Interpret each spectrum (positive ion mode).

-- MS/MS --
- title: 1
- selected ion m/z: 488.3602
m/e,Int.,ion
89.055,8.1,
121.062,8.8,
133.084,13.9,
177.111,8.3,
233.191,9.7,C16H25O+ from *CCOc1ccc(C(C)(C)CC(C)(C)C)cc1
277.217,11.5,
359.210,38.5,
471.334,100.0,C26H47O7+ (NH3 lost)
472.337,28.8,
488.361,68.4,C26H50NO7+ (precursor)
Interpretation: [M+NH4]+ of C26H46O7, probably CC(C)(C)CC(C)(C)c1ccc(OCCOCCOCCOCCOCCOCCO)cc1. Retention time: 756 s.
Structure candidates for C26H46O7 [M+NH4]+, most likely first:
  CC(C)(C)CC(C)(C)c1ccc(OCCOCCOCCOCCOCCOCCO)cc1, p=76%
  none of these, p=24%

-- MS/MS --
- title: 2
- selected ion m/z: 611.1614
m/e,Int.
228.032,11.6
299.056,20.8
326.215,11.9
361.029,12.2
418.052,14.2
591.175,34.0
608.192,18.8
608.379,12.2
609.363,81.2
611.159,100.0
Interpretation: Best ion formula, uncertain: C27H31O16+. Retention time: 769 s.

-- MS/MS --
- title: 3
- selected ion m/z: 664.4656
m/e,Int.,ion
89.056,7.9,
121.062,4.4,
133.084,9.9,C6H13O3+
165.089,3.6,C10H13O2+
177.113,4.1,C8H17O4+
233.191,14.5,C16H25O+
277.218,10.9,C18H29O2+
647.440,22.0,C34H63O11+ (NH3 lost)
648.443,11.8,
664.465,100.0,C34H66NO11+ (precursor)
Interpretation: Tentatively Oxtoxynol-10, CC(C)(C)CC(C)(C)c1ccc(OCCOCCOCCOCCOCCOCCOCCOCCOCCOCCO)cc1 (C34H62O11, [M+NH4]+). Class: Benzene and substituted derivatives. Retention time: 754 s.
Structure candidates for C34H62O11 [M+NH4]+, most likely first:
  Oxtoxynol-10, CC(C)(C)CC(C)(C)c1ccc(OCCOCCOCCOCCOCCOCCOCCOCCOCCOCCO)cc1, p=60%
  CCCCCCCCc1ccc(OCCOCCOCCOCCOCCOCCOCCOCCOCCOCCO)cc1, p=10%
  CCCCCC(C)(C)c1ccc(OCCOCCOCCOCCOCCOCCOCCOCCOCCOCCO)cc1, p=4%
  none of these, p=26%

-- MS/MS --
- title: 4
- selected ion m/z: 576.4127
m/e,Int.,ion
89.055,6.5,
121.062,4.5,
133.084,9.6,
177.112,4.6,C8H17O4+ from *CCOCCOCCOCCO
233.190,8.6,C16H25O+ from *CCOc1ccc(C(C)(C)CC(C)(C)C)cc1
277.218,8.7,
447.260,7.0,C22H39O9+ from *c1ccc(OCCOCCOCCOCCOCCOCCOCCOCCO)cc1
559.386,42.4,C30H55O9+ (NH3 lost)
560.390,12.8,
576.413,100.0,C30H58NO9+ (precursor)
Interpretation: [M+NH4]+ of C30H54O9, probably Anapoe-X-114, CC(C)(C)CC(C)(C)c1ccc(OCCOCCOCCOCCOCCOCCOCCOCCO)cc1. Class: Benzene and substituted derivatives. Retention time: 754 s.
Structure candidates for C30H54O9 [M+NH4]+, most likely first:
  Anapoe-X-114, CC(C)(C)CC(C)(C)c1ccc(OCCOCCOCCOCCOCCOCCOCCOCCO)cc1, p=75%
  CCCCCCCCc1ccc(OCCOCCOCCOCCOCCOCCOCCOCCO)cc1, p=4%
  none of these, p=21%

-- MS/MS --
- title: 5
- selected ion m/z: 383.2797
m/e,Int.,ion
133.089,8.3,
165.092,12.1,C10H13O2+
171.030,7.6,
183.100,9.1,C10H15O3+
215.075,8.3,
234.195,9.1,
271.154,100.0,C14H23O5+
334.827,8.0,
381.295,14.8,
383.284,17.0,
Interpretation: C22H39O5+; most likely C22H38O5 as [M+H]+. No structure assigned. This scan alone may not settle the call. Retention time: 745 s.
Structure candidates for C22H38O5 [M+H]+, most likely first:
  misoprostol, CCCCC(C)(O)CC=CC1C(O)CC(=O)C1CCCCCCC(=O)OC, p=13%
  none of these, p=87%

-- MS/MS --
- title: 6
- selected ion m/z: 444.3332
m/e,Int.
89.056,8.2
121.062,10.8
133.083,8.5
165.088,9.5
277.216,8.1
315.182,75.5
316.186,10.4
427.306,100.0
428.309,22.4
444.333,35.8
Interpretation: Composition C24H46NO6+; not identified further. This scan alone may not settle the call. Retention time: 761 s.

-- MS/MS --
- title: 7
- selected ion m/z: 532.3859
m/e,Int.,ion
89.055,9.7,
121.063,8.4,
133.083,11.5,
177.111,7.7,
233.190,16.1,C16H25O+ from *CCOc1ccc(C(C)(C)CC(C)(C)C)cc1
277.219,11.5,
403.235,17.3,
515.360,77.1,C28H51O8+ (NH3 lost)
516.364,20.6,
532.386,100.0,C28H54NO8+ (precursor)
Interpretation: [M+NH4]+ of C28H50O8, probably CC(C)(C)CC(C)(C)c1ccc(OCCOCCOCCOCCOCCOCCOCCO)cc1. Retention time: 751 s.
Structure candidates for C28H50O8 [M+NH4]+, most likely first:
  CC(C)(C)CC(C)(C)c1ccc(OCCOCCOCCOCCOCCOCCOCCO)cc1, p=76%
  CCCCCC(C)(C)c1ccc(OCCOCCOCCOCCOCCOCCOCCO)cc1, p=4%
  none of these, p=20%

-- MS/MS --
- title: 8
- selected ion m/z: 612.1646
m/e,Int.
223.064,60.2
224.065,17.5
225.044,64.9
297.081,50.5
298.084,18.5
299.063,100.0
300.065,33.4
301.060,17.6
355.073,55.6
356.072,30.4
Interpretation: Reads as siloxane background ion. Retention time: 745 s.

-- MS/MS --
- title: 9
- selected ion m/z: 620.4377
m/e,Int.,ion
89.056,4.8,
121.062,2.4,
133.083,7.5,
177.111,3.9,C8H17O4+
233.190,7.6,C16H25O+
277.217,7.3,C18H29O2+
491.286,3.8,C24H43O10+
603.411,29.5,C32H59O10+ (NH3 lost)
604.415,11.7,
620.438,100.0,C32H62NO10+ (precursor)
Interpretation: Tentatively Igepal CA, CC(C)(C)CC(C)(C)c1ccc(OCCOCCOCCOCCOCCOCCOCCOCCOCCO)cc1 (C32H58O10, [M+NH4]+). Retention time: 777 s.
Structure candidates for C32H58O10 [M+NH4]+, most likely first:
  Igepal CA, CC(C)(C)CC(C)(C)c1ccc(OCCOCCOCCOCCOCCOCCOCCOCCOCCO)cc1, p=60%
  CCCCCCCCc1ccc(OCCOCCOCCOCCOCCOCCOCCOCCOCCO)cc1, p=13%
  none of these, p=27%

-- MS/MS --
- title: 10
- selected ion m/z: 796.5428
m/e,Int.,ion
89.055,6.2,
133.084,4.8,
221.138,4.0,C10H21O5+
233.189,17.5,C16H25O+
277.217,11.7,C18H29O2+
287.150,4.6,C14H23O6+
625.394,7.7,
779.519,13.3,C40H75O14+ (NH3 lost)
780.526,4.9,
796.542,100.0,C40H78NO14+ (precursor)
Interpretation: Tentatively Triton X-100.13, CC(C)(C)CC(C)(C)c1ccc(OCCOCCOCCOCCOCCOCCOCCOCCOCCOCCOCCOCCOCCO)cc1 (C40H74O14, [M+NH4]+). Retention time: 762 s.
Structure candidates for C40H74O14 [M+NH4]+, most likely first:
  Triton X-100.13, CC(C)(C)CC(C)(C)c1ccc(OCCOCCOCCOCCOCCOCCOCCOCCOCCOCCOCCOCCOCCO)cc1, p=51%
  CCCCCCCCc1ccc(OCCOCCOCCOCCOCCOCCOCCOCCOCCOCCOCCOCCOCCO)cc1, p=10%
  none of these, p=39%

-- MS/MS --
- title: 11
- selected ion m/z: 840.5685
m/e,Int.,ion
89.054,4.9,
133.086,5.8,C6H13O3+
177.109,4.7,
233.191,22.9,C16H25O+
265.164,4.1,C12H25O6+
277.214,15.0,C18H29O2+
669.415,12.8,
670.427,6.7,
823.534,14.1,C42H79O15+ (NH3 lost)
840.568,100.0,C42H82NO15+ (precursor)
Interpretation: C42H82NO15+; most likely C42H78O15 as [M+NH4]+. No structure assigned. This scan alone may not settle the call. Retention time: 763 s.
Structure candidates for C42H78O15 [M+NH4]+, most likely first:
  Triton X-100.14, CC(C)(C)CC(C)(C)c1ccc(OCCOCCOCCOCCOCCOCCOCCOCCOCCOCCOCCOCCOCCOCCO)cc1, p=30%
  CCCCCCCCc1ccc(OCCOCCOCCOCCOCCOCCOCCOCCOCCOCCOCCOCCOCCOCCO)cc1, p=9%
  none of these, p=61%

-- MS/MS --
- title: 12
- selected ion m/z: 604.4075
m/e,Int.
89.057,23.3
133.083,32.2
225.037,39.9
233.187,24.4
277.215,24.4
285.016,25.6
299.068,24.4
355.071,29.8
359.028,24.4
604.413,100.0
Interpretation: Best ion formula, uncertain: C32H59O10+. The selected precursor is its M+1 isotope peak. Retention time: 770 s.

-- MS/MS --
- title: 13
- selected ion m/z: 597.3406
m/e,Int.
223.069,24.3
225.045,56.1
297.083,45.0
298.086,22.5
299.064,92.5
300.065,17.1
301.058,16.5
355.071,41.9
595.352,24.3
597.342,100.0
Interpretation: Reads as siloxane background ion. Retention time: 743 s.

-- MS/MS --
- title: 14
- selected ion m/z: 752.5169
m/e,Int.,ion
89.055,11.9,
121.063,3.8,
133.084,6.1,
177.112,7.8,C8H17O4+
233.190,17.2,C16H25O+
277.217,12.9,C18H29O2+
735.491,12.1,C38H71O13+ (NH3 lost)
736.496,7.2,
737.502,4.5,
752.517,100.0,C38H74NO13+ (precursor)
Interpretation: Tentatively CC(C)(C)CC(C)(C)c1ccc(OCCOCCOCCOCCOCCOCCOCCOCCOCCOCCOCCOCCO)cc1 or a related isomer (C38H70O13, [M+NH4]+). Retention time: 756 s.
Structure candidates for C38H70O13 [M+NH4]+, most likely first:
  CC(C)(C)CC(C)(C)c1ccc(OCCOCCOCCOCCOCCOCCOCCOCCOCCOCCOCCOCCO)cc1, p=46%
  CCCCCCCCc1ccc(OCCOCCOCCOCCOCCOCCOCCOCCOCCOCCOCCOCCO)cc1, p=12%
  none of these, p=42%

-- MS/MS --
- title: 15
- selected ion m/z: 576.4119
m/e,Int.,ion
89.056,4.8,
121.062,3.5,
133.083,8.2,
177.110,4.4,
233.190,8.4,C16H25O+ from *CCOc1ccc(C(C)(C)CC(C)(C)C)cc1
277.217,7.9,C18H29O2+ from *CCOCCOc1ccc(C(C)(C)CC(C)(C)C)cc1
447.260,5.6,C22H39O9+ from *c1ccc(OCCOCCOCCOCCOCCOCCOCCOCCO)cc1
559.385,39.6,C30H55O9+ (NH3 lost)
560.389,13.0,
576.412,100.0,C30H58NO9+ (precursor)
Interpretation: [M+NH4]+ of C30H54O9, probably Anapoe-X-114, CC(C)(C)CC(C)(C)c1ccc(OCCOCCOCCOCCOCCOCCOCCOCCO)cc1. Retention time: 788 s.
Structure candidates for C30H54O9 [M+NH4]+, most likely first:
  Anapoe-X-114, CC(C)(C)CC(C)(C)c1ccc(OCCOCCOCCOCCOCCOCCOCCOCCO)cc1, p=75%
  CCCCCCCCc1ccc(OCCOCCOCCOCCOCCOCCOCCOCCO)cc1, p=4%
  none of these, p=21%

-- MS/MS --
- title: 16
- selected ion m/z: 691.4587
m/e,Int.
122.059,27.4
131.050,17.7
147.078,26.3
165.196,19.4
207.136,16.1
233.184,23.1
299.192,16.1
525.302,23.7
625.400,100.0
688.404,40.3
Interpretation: Best ion formula, uncertain: C36H67O12+. This scan alone may not settle the call. Some main peaks are unassigned, so the spectrum may be mixed. Retention time: 777 s.

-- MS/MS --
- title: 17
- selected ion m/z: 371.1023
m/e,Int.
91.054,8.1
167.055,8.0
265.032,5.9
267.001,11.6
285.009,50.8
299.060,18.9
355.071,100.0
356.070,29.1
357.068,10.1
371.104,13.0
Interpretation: Reads as siloxane background ion. Retention time: 742 s.

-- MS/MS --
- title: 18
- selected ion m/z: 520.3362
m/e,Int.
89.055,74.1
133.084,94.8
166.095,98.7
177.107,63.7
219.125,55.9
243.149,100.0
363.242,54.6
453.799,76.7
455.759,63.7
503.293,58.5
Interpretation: Best ion formula, uncertain: C22H50NO12+. This scan alone may not settle the call. Some main peaks are unassigned, so the spectrum may be mixed. Retention time: 757 s.

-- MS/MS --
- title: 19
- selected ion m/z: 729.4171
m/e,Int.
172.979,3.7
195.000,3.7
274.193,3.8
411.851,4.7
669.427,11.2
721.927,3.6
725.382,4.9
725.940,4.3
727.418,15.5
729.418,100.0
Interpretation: Best ion formula, uncertain: C39H62NaO11+. This scan alone may not settle the call. Retention time: 770 s.

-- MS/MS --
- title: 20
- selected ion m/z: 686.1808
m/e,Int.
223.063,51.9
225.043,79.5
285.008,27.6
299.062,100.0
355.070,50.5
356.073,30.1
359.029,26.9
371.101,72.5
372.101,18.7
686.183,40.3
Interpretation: Reads as siloxane background ion. Retention time: 784 s.

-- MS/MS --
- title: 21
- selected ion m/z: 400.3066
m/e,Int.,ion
89.057,8.8,
121.062,19.8,
133.084,6.6,
165.092,7.5,
233.189,10.9,
271.154,100.0,C14H23O5+
272.156,8.3,
383.281,40.1,C22H39O5+ (NH3 lost)
384.286,8.0,
400.309,12.3,C22H42NO5+ (precursor)
Interpretation: Composition C22H42NO5+; not identified further. This scan alone may not settle the call. Retention time: 767 s.

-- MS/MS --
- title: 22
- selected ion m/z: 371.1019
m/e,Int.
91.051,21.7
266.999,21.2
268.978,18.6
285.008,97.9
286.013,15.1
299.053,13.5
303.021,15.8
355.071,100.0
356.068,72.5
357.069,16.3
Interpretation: Reads as siloxane background ion. Retention time: 784 s.

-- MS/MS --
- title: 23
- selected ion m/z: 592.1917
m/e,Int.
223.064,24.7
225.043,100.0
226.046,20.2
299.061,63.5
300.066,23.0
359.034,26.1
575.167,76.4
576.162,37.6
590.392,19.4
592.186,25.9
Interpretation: Reads as siloxane background ion. This scan alone may not settle the call. Retention time: 756 s.

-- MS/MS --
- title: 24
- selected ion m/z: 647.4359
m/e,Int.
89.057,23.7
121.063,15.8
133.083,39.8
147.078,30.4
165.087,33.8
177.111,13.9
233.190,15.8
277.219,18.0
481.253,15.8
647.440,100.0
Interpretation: Best ion formula, uncertain: C34H63O11+. This scan alone may not settle the call. Some main peaks are unassigned, so the spectrum may be mixed. Retention time: 748 s.

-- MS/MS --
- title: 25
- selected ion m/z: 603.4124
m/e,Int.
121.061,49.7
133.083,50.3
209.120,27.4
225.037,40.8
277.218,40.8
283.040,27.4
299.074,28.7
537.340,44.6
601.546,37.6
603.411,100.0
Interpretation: Best ion formula, uncertain: C32H59O10+. This scan alone may not settle the call. Some main peaks are unassigned, so the spectrum may be mixed. Retention time: 775 s.

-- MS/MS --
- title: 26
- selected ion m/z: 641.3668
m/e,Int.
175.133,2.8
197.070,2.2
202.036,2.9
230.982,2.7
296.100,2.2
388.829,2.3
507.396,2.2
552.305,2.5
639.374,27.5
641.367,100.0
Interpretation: Composition C32H58KO10+; not identified further. Another ion of the same compound would help confirm this. Retention time: 770 s.

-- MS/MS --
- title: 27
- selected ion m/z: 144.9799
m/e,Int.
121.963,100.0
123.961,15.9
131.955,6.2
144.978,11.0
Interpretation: Reads as inorganic or metal-containing ion. This scan alone may not settle the call. Retention time: 771 s.

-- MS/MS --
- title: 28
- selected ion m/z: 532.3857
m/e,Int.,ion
89.056,13.0,
121.061,10.0,
133.084,16.0,
165.088,8.5,
233.190,22.7,C16H25O+ from *CCOc1ccc(C(C)(C)CC(C)(C)C)cc1
277.216,17.7,C18H29O2+ from *CCOCCOc1ccc(C(C)(C)CC(C)(C)C)cc1
403.233,16.6,C20H35O8+ from *c1ccc(OCCOCCOCCOCCOCCOCCOCCO)cc1
515.359,70.7,C28H51O8+ (NH3 lost)
516.362,22.2,
532.386,100.0,C28H54NO8+ (precursor)
Interpretation: [M+NH4]+ of C28H50O8, probably CC(C)(C)CC(C)(C)c1ccc(OCCOCCOCCOCCOCCOCCOCCO)cc1. Retention time: 788 s.
Structure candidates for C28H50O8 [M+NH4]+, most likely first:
  CC(C)(C)CC(C)(C)c1ccc(OCCOCCOCCOCCOCCOCCOCCO)cc1, p=76%
  CCCCCC(C)(C)c1ccc(OCCOCCOCCOCCOCCOCCOCCO)cc1, p=4%
  none of these, p=20%

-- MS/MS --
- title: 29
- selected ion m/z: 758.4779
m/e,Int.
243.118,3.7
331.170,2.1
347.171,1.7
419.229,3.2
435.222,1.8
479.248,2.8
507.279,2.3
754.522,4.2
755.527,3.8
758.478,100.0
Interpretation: Composition C32H72NO18+; not identified further. Another ion of the same compound would help confirm this. Retention time: 765 s.

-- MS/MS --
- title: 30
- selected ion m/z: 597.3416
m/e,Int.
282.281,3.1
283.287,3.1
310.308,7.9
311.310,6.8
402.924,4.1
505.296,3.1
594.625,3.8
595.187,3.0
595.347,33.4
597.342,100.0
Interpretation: Composition C30H54KO9+; not identified further. Another ion of the same compound would help confirm this. Retention time: 771 s.

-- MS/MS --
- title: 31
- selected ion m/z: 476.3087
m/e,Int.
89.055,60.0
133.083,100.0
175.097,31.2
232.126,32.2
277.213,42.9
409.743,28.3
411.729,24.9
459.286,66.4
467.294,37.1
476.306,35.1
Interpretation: Best ion formula, uncertain: C20H46NO11+. This scan alone may not settle the call. Some main peaks are unassigned, so the spectrum may be mixed. Retention time: 764 s.

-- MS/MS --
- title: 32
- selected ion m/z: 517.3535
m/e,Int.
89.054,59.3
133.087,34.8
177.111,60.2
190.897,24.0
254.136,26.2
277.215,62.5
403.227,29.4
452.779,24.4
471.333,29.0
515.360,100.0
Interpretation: Best ion formula, uncertain: C31H49O6+. This scan alone may not settle the call. Some main peaks are unassigned, so the spectrum may be mixed. Retention time: 778 s.

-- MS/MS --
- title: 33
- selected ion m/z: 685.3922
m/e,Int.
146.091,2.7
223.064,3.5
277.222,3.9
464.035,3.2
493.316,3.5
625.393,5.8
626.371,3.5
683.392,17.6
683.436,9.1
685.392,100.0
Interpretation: Best ion formula, uncertain: C34H62KO11+. Another ion of the same compound would help confirm this. Retention time: 769 s.

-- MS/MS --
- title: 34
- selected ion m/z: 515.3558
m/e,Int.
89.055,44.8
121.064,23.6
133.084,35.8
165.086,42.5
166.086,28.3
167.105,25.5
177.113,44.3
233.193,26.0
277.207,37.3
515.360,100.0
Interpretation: Best ion formula, uncertain: C28H51O8+. This scan alone may not settle the call. Some main peaks are unassigned, so the spectrum may be mixed. Retention time: 785 s.

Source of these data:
Species: Citrus sinensis
Acquired on: maXis 4G
Sample: material: leaf; extract: ethanol (100%)
Dataset: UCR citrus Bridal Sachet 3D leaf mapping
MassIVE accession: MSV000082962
